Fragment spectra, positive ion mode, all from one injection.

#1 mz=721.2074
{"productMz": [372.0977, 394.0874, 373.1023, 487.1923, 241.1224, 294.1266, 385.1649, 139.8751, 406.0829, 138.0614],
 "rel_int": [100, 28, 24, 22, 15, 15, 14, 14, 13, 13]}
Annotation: Best ion formula, uncertain: C32H38N6NaO8S2+. This scan alone may not settle the call. (p = 0.72). Observed at 220 s.

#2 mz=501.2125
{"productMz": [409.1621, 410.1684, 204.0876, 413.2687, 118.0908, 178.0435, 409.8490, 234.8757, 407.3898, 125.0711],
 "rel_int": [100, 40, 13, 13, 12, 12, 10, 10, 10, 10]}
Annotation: Best ion formula, uncertain: C27H33O9+. Observed at 346 s.

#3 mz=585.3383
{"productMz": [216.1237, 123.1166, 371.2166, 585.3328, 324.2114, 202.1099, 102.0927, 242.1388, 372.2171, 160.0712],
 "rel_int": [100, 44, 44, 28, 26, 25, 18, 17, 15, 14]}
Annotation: Low-mass fragments fit 123.1166 C9H15+, 102.0927 C5H12NO+. Observed at 334 s.

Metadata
Species named by the depositors: Homo sapiens
MS platform: maXis
Preparation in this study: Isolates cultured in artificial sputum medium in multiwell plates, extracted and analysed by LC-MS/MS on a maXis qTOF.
Medium: artificial sputum medium
Material: culture
Data set: CF Strains ASM Media
Tags: Cystic Fibrosis, isolates, pathogen
